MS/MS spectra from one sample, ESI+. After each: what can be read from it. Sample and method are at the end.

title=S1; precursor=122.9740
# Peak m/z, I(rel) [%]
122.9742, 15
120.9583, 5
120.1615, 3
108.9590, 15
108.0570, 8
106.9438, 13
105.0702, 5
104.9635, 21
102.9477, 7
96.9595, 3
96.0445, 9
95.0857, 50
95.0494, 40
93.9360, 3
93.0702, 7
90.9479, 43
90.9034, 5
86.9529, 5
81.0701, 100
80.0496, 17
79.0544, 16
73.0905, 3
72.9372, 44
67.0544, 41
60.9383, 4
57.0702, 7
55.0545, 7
Neutral losses: H2O to 104.9635, CH4O to 90.9479. Formula: undetermined. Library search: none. RT = 6.5 min

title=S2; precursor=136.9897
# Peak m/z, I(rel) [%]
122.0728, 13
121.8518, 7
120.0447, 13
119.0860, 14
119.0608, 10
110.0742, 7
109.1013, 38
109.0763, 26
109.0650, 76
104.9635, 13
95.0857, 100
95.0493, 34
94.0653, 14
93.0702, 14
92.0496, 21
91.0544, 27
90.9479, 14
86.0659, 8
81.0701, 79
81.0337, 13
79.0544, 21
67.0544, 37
Neutral losses: CH4O to 104.9635, C2H6O to 90.9479. Formula: undetermined. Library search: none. RT = 6.3 min

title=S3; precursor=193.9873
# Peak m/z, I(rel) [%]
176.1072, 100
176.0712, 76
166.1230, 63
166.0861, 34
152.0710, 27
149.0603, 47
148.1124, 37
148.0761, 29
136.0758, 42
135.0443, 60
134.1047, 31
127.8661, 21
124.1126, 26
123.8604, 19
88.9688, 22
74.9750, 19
Formula: undetermined. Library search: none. RT = 6.4 min

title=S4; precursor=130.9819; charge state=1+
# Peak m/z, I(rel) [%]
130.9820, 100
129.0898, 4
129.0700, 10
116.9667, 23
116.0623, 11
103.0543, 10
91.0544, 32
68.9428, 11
Formula: undetermined. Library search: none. RT = 6.5 min

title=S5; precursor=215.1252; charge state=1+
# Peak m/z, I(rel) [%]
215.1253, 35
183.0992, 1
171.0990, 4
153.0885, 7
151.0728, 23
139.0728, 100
[M+H]+ of C7H14N6O2; a weak lead is 2-N,4-N-bis(methoxymethyl)-1,3,5-triazine-2,4,6-triamine, COCNc1nc(N)nc(NCOC)n1 or something close to it. RT = 6.4 min.
Possible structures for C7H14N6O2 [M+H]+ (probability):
  2-N,2-N-bis(methoxymethyl)-1,3,5-triazine-2,4,6-triamine, COCN(COC)c1nc(N)nc(N)n1: 30%
  2-N,4-N-bis(methoxymethyl)-1,3,5-triazine-2,4,6-triamine, COCNc1nc(N)nc(NCOC)n1: 30%
  none of these: 40%

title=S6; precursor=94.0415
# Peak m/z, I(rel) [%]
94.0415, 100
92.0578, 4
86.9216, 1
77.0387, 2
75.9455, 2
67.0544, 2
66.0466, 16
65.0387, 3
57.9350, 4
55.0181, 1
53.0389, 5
Neutral losses: CO to 66.0466. Small ions: 77.0387 C6H5+, 65.0387 C5H5+, 55.0181 C3H3O+, 53.0389 C4H5+. Formula: undetermined. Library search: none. RT = 6.4 min

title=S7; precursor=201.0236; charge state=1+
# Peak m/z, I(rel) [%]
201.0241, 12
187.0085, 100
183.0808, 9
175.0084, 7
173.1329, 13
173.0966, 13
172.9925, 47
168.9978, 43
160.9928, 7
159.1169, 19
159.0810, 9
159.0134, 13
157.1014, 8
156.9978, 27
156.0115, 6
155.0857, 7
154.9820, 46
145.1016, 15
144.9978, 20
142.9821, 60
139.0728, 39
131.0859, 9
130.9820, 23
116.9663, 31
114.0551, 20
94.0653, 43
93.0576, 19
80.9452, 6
Neutral losses: C2H4 to 172.9925, CH4O to 168.9978, C2H2O to 159.0134, C2H6O to 154.9820. Formula: undetermined. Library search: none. RT = 6.5 min

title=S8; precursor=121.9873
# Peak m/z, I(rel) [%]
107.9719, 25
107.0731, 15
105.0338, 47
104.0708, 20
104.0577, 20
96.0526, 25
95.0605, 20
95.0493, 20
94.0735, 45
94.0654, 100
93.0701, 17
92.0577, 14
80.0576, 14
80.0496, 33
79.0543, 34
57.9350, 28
Formula: undetermined. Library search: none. RT = 6.5 min

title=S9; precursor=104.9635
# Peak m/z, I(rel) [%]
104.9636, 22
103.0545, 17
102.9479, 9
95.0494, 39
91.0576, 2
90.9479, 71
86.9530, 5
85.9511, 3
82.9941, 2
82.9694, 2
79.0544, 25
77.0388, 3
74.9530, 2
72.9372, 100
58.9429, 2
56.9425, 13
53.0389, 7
Reads as iron adduct ion (FeCH5O2+). RT = 6.5 min

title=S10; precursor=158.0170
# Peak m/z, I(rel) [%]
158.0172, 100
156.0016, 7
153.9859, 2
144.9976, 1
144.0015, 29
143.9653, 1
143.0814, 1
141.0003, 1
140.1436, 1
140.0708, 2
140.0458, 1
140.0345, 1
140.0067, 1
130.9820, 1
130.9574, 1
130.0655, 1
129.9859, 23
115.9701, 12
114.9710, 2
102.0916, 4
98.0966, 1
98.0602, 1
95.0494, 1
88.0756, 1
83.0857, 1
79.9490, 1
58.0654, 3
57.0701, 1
Likely metal adduct ion. RT = 6.5 min

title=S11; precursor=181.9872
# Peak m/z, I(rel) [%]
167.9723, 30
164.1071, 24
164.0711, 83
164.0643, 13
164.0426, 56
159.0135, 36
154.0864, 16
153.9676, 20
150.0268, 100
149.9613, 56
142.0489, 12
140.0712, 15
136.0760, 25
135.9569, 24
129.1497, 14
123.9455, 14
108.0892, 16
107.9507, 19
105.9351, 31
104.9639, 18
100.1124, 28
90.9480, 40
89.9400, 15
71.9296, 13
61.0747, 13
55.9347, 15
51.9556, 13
Likely inorganic or metal-containing ion. RT = 6.4 min

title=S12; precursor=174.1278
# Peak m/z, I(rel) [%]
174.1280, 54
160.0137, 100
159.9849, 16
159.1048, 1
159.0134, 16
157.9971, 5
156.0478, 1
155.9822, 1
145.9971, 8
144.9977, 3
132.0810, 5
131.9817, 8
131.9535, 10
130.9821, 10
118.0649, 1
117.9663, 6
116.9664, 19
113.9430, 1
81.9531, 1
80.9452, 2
Ion formula probably C12H16N+. This ion alone may not settle the call. Much of the strong signal is not assigned to this ion. RT = 6.5 min

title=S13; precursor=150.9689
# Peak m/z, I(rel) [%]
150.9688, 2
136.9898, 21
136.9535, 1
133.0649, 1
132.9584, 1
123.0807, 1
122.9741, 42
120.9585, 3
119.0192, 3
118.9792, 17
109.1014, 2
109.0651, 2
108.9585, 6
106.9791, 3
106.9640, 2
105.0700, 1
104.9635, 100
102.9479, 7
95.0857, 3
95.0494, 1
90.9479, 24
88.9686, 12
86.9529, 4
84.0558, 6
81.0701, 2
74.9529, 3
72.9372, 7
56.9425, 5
Likely inorganic or metal-containing ion. RT = 6.3 min

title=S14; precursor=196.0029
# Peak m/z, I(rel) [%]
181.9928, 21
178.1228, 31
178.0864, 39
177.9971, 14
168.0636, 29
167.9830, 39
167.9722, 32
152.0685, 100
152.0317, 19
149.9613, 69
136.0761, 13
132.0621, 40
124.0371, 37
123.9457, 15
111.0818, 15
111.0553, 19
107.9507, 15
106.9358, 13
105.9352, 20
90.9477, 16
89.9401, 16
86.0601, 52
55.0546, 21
Likely inorganic or metal-containing ion. A better scan would help confirm this. RT = 6.5 min

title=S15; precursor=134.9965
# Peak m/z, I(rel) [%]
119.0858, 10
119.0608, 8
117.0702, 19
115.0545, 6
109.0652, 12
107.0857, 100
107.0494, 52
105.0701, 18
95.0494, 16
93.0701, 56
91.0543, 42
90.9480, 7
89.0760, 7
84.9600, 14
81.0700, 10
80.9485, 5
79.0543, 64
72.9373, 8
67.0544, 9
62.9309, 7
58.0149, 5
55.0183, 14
Small ions: 55.0183 C3H3O+. Formula: undetermined. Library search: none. RT = 6.5 min

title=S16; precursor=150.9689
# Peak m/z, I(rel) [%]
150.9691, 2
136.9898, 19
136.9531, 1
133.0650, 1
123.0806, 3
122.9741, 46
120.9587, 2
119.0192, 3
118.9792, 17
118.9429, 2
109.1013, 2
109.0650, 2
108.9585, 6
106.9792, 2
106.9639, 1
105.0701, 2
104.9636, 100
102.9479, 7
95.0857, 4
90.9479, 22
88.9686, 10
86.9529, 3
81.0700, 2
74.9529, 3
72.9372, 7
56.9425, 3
Likely inorganic or metal-containing ion. RT = 6.5 min

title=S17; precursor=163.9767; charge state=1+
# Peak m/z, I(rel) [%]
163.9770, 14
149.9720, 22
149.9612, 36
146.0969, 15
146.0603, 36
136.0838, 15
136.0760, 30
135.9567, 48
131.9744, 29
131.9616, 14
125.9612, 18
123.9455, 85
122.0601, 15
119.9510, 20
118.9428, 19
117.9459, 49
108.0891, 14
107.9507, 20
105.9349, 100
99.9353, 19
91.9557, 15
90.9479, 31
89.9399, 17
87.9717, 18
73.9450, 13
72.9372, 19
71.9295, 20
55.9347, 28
Likely inorganic or metal-containing ion. RT = 6.5 min

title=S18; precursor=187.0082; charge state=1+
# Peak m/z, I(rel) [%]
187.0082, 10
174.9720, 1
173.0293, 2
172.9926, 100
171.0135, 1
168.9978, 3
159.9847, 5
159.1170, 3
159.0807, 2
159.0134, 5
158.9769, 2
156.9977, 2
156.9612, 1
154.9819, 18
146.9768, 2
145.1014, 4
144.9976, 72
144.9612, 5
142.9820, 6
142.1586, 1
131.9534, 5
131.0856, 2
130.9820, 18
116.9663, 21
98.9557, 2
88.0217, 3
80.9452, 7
Neutral losses: CH4O to 154.9819, C2H2O to 144.9976. Formula: undetermined. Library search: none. RT = 6.4 min

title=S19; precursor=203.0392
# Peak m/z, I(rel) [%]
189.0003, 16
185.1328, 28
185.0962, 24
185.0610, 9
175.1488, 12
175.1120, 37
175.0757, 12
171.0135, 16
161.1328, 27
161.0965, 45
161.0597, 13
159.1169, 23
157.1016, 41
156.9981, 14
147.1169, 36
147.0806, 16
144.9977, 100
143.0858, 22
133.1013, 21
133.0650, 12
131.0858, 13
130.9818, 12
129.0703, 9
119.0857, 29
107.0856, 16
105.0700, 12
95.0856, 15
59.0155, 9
Neutral losses: CH4O to 171.0135, C2H6O to 156.9981. Small ions: 129.0703 C10H9+, 107.0856 C8H11+, 105.0700 C8H9+, 95.0856 C7H11+. Formula: undetermined. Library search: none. RT = 6.5 min

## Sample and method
Instrument: Q Exactive HF
Method: LC-HRMS Q Exactive HF, positive mode
Setting: river, Luxembourg monitoring
Extract: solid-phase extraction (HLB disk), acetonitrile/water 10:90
Material: river surface water
Data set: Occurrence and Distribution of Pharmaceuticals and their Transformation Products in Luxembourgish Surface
